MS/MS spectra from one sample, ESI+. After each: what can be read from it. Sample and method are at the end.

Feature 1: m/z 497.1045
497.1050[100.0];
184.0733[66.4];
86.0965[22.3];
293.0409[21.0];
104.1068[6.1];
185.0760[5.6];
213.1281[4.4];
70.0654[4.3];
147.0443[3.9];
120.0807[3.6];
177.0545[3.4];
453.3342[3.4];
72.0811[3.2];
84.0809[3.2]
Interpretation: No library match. No confident formula. Small ions: 120.0807 C8H10N+, 104.1068 C5H14NO+, 86.0965 C5H12N+, 70.0654 C4H8N+. Observed at 3.7 min.

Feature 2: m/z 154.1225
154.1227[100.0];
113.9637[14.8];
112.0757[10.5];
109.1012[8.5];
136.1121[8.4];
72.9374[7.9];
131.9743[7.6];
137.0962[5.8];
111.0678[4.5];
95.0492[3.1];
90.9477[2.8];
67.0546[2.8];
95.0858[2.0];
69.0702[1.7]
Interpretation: The ion is C9H16NO+. (p = 0.99). Observed at 3.5 min.

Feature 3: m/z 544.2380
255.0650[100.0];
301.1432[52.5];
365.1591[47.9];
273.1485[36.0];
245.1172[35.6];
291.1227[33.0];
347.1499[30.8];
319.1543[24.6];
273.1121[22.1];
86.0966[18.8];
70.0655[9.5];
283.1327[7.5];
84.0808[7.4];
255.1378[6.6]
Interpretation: Tentative composition C25H38NO12+. (p = 0.69). Observed at 3.5 min.

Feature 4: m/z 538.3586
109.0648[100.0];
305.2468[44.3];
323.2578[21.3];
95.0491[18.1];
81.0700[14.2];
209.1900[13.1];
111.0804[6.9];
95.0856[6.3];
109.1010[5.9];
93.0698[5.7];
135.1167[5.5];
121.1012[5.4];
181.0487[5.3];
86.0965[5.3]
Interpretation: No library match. No confident formula. Small ions: 135.1167 C10H15+, 109.1010 C8H13+, 95.0856 C7H11+, 93.0698 C7H9+, 81.0700 C6H9+. Observed at 3.7 min.

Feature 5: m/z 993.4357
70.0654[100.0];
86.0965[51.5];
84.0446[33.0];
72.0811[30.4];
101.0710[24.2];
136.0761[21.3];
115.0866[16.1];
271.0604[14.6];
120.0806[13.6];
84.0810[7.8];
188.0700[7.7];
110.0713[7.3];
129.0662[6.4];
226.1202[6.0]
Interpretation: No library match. No confident formula. Small ions: 101.0710 C4H9N2O+, 86.0965 C5H12N+, 84.0446 C4H6NO+, 72.0811 C4H10N+, 70.0654 C4H8N+. Often a marker: 86.0965 (leucine or isoleucine immonium), 84.0446 (glutamate or glutamine fragment), 70.0654 (proline immonium); isomers are possible. Observed at 3.7 min.

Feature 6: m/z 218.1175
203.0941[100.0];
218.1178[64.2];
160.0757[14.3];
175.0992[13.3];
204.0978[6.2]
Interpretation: Ion C13H16NO2+, likely [M+H]+ of C13H15NO2; structure open. (p = 0.88). Observed at 3.7 min.

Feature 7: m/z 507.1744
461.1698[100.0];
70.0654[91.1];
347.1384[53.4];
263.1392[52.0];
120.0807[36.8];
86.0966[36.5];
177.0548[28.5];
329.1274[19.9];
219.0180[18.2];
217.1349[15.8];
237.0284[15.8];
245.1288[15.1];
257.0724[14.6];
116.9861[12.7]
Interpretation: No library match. Tentative formulas, best first: C19H31N4O10S+, score 0.31. Mass differences fit CH2O2 to 461.1698. Small ions: 120.0807 C8H10N+, 86.0966 C5H12N+, 70.0654 C4H8N+. Often a marker: 120.0807 (phenylalanine immonium), 86.0966 (leucine or isoleucine immonium), 70.0654 (proline immonium); isomers are possible. Observed at 3.5 min.

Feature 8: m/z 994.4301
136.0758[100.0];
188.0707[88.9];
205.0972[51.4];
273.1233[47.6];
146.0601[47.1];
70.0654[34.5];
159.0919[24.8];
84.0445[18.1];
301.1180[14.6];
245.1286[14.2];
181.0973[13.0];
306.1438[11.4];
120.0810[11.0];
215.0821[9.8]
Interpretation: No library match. No confident formula. Small ions: 159.0919 C10H11N2+, 136.0758 C8H10NO+, 120.0810 C8H10N+, 84.0445 C4H6NO+, 70.0654 C4H8N+. Often a marker: 159.0919 (tryptophan immonium), 136.0758 (tyrosine immonium), 84.0445 (glutamate or glutamine fragment); isomers are possible. Observed at 3.7 min.
